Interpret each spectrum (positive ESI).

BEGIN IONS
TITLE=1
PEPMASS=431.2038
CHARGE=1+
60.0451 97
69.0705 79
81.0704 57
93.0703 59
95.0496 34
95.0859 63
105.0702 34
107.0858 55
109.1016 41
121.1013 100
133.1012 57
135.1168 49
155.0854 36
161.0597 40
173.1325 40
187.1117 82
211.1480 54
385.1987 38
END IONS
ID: Mass differences fit CH2O2 to 385.1987. Low-mass fragments fit 95.0859 C7H11+, 93.0703 C7H9+, 81.0704 C6H9+. No formula scored well. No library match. Observed at 9.9 min.

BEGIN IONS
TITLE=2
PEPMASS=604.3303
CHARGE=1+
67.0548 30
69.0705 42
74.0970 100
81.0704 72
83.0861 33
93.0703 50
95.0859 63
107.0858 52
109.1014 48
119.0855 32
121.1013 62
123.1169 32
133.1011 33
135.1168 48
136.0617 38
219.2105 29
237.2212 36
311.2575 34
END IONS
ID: Low-mass fragments fit 95.0859 C7H11+, 81.0704 C6H9+, 74.0970 C4H12N+. No formula scored well. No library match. Observed at 9.8 min.

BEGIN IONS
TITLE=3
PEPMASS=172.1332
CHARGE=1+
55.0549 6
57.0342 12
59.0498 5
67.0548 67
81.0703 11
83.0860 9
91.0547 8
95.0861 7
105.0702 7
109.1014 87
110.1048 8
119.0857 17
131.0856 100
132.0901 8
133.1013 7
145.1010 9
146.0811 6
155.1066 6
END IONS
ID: Mass differences fit C3H9NO2 to 81.0703. Main product ions: 109.1014 C8H13+, 67.0548 C5H7+. Ion formula C9H18NO2+; adduct and structure open. Observed at 9.7 min.

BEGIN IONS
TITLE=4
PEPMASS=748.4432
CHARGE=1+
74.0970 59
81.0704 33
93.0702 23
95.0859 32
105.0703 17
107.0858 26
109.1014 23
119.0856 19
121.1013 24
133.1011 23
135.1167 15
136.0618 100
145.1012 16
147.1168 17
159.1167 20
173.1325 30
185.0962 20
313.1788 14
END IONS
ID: Low-mass fragments fit 107.0858 C8H11+, 95.0859 C7H11+, 81.0704 C6H9+. No formula scored well. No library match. Observed at 9.7 min.

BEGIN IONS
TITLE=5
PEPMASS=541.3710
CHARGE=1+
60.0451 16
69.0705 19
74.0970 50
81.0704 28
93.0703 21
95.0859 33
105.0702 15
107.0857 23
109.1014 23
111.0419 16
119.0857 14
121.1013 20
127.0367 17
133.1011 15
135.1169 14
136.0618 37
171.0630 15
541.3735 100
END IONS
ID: C28H54NaO8+; most likely C28H54O8 as [M+Na]+. No structure assigned. Another ion of the same compound would help confirm this. Observed at 9.6 min.

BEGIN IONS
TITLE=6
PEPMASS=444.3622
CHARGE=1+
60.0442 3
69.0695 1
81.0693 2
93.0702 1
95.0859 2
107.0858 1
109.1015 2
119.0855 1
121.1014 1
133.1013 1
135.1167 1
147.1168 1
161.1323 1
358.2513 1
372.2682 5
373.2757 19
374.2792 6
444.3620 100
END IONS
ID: Low-mass fragments fit 109.1015 C8H13+, 95.0859 C7H11+, 60.0442 C2H6NO+. No formula scored well. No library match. Observed at 9.9 min.

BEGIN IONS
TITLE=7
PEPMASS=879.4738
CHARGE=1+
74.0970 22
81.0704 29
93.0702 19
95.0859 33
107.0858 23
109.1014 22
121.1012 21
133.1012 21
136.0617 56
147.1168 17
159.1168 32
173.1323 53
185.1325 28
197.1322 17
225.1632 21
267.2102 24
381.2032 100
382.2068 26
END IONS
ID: Low-mass fragments fit 107.0858 C8H11+, 95.0859 C7H11+, 81.0704 C6H9+. No formula scored well. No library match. Observed at 9.7 min.

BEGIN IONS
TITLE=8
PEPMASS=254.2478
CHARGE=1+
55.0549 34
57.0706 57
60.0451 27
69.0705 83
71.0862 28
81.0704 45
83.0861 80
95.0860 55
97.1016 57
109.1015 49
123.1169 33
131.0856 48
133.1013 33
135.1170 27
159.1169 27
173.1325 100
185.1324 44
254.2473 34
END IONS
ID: Peaks explained: 83.0861 C6H11+, 69.0705 C5H9+. Ion formula C16H32NO+; adduct and structure open. Observed at 9.7 min.

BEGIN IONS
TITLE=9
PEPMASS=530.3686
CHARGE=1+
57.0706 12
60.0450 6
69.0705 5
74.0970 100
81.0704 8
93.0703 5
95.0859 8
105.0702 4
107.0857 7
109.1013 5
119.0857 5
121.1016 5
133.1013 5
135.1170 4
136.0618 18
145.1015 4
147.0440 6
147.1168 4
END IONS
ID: Low-mass fragments fit 107.0857 C8H11+, 95.0859 C7H11+, 81.0704 C6H9+. No formula scored well. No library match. Observed at 9.7 min.

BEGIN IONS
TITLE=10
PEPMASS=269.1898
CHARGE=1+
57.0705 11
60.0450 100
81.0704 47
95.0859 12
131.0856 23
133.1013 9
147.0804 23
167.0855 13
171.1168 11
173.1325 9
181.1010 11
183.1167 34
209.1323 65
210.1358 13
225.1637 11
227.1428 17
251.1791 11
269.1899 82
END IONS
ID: Mass differences fit H2O to 251.1791, C3H6 to 227.1428. Fragments: 209.1323 C16H17+, 183.1167 C14H15+, 81.0704 C6H9+. Ion formula C19H25O+; adduct and structure open. Observed at 9.9 min.

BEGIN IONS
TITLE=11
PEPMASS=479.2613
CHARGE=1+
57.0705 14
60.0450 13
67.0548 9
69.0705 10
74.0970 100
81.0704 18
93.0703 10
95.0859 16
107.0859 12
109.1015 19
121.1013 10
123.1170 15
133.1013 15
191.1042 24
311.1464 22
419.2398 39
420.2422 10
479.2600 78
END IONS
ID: Low-mass fragments fit 109.1015 C8H13+, 81.0704 C6H9+, 74.0970 C4H12N+. No formula scored well. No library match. Observed at 9.7 min.

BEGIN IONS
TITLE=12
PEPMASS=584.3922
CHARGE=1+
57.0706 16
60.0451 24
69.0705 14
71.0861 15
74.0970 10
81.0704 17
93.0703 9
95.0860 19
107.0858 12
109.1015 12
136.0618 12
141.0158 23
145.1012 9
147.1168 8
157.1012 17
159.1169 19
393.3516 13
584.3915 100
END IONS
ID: Low-mass fragments fit 109.1015 C8H13+, 95.0860 C7H11+, 81.0704 C6H9+. No formula scored well. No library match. Observed at 9.7 min.

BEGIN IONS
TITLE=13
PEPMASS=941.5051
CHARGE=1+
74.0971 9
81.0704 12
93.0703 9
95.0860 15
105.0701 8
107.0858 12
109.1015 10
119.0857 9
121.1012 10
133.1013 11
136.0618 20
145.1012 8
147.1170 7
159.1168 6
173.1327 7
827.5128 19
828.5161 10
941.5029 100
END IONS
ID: Low-mass fragments fit 107.0858 C8H11+, 95.0860 C7H11+, 81.0704 C6H9+. No formula scored well. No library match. Observed at 9.9 min.

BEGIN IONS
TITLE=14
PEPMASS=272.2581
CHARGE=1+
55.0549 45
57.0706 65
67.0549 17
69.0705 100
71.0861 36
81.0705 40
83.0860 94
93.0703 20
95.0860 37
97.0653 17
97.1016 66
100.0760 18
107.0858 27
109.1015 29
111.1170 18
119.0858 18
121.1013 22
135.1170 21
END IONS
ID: C16H34NO2+; most likely C16H30O2 as [M+NH4]+. No structure assigned. Observed at 9.7 min.

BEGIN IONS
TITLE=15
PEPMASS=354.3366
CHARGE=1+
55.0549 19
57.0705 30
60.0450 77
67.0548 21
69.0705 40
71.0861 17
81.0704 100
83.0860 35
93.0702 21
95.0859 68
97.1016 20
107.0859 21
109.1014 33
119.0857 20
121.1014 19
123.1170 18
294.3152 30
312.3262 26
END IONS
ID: Mass differences fit C2H2O to 312.3262, C2H4O2 to 294.3152. Main product ions: 95.0859 C7H11+, 81.0704 C6H9+, 60.0450 C2H6NO+. C22H44NO2+; most likely C22H43NO2 as [M+H]+. No structure assigned. Observed at 9.6 min.

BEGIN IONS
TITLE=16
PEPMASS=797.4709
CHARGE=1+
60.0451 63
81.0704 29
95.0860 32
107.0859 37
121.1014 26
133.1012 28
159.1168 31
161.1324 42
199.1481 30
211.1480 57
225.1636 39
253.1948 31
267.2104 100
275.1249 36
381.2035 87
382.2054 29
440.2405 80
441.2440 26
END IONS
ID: Low-mass fragments fit 161.1324 C12H17+, 107.0859 C8H11+, 95.0860 C7H11+. No formula scored well. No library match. Observed at 9.6 min.

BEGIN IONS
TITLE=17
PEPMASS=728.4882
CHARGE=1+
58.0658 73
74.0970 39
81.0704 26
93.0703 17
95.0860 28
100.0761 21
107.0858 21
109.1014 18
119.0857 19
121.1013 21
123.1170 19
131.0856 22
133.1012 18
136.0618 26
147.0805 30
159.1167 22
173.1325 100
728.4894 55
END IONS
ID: Low-mass fragments fit 107.0858 C8H11+, 95.0860 C7H11+, 81.0704 C6H9+. No formula scored well. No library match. Observed at 9.9 min.

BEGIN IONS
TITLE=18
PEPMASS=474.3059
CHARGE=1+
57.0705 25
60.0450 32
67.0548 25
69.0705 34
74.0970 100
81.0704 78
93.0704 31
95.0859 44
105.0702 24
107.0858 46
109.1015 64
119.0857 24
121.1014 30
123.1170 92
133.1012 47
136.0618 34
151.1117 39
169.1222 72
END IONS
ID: Low-mass fragments fit 169.1222 C10H17O2+, 109.1015 C8H13+, 81.0704 C6H9+. No formula scored well. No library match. Observed at 9.7 min.

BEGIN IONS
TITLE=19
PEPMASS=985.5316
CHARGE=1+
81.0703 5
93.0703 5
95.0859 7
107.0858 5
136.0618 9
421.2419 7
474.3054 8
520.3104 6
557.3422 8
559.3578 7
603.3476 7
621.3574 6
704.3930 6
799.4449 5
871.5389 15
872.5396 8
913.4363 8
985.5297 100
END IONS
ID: Low-mass fragments fit 107.0858 C8H11+, 95.0859 C7H11+, 81.0703 C6H9+. No formula scored well. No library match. Observed at 9.8 min.

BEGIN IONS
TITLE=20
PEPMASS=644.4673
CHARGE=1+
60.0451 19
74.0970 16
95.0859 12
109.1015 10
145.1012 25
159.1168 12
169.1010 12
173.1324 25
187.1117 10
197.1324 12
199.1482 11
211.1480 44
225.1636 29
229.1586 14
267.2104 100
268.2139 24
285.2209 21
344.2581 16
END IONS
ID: Fragments: 285.2209 C20H29O+, 267.2104 C20H27+, 225.1636 C17H21+, 211.1480 C16H19+. Ion formula probably C42H62NO4+. Observed at 9.7 min.

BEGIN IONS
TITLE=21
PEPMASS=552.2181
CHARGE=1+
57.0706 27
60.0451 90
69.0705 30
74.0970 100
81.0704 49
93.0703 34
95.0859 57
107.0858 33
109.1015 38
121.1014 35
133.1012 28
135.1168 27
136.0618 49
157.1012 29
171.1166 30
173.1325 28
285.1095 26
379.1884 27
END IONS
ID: Low-mass fragments fit 109.1015 C8H13+, 95.0859 C7H11+, 81.0704 C6H9+. No formula scored well. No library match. Observed at 9.7 min.

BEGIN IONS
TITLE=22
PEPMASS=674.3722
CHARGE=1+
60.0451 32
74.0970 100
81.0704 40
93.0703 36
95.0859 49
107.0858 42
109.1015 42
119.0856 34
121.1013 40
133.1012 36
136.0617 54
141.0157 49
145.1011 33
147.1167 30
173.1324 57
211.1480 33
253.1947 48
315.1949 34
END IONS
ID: Low-mass fragments fit 109.1015 C8H13+, 95.0859 C7H11+, 74.0970 C4H12N+. No formula scored well. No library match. Observed at 9.5 min.

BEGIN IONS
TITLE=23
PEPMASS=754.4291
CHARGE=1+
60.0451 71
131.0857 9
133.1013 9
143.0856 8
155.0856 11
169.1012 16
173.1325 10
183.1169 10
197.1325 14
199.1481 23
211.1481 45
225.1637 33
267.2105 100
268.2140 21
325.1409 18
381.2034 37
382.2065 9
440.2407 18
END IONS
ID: Low-mass fragments fit 169.1012 C13H13+, 155.0856 C12H11+, 143.0856 C11H11+. No formula scored well. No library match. Observed at 9.7 min.

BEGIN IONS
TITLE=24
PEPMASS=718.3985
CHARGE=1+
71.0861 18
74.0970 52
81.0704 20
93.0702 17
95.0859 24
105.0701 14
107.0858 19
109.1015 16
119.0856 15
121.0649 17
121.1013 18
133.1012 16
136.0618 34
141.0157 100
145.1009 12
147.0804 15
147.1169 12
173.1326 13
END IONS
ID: Low-mass fragments fit 95.0859 C7H11+, 81.0704 C6H9+, 74.0970 C4H12N+. No formula scored well. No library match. Observed at 9.5 min.

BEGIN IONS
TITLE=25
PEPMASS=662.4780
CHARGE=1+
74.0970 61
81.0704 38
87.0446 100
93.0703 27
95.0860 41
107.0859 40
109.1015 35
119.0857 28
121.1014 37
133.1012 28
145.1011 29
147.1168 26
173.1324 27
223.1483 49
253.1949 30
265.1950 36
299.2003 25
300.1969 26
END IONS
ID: Ion formula probably C42H64NO5+. Another ion of the same compound would help confirm this. Observed at 9.7 min.

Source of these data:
Source given for the study: environmental samples
Mass spectrometer: Q Exactive HF
Preparation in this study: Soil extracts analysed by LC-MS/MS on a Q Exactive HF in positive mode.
Setting: forest
Method: positive mode LC-MS/MS, Q Exactive HF
Material: forest soil
Dataset: Tuebingen Forest Soil Meta-Metabolome
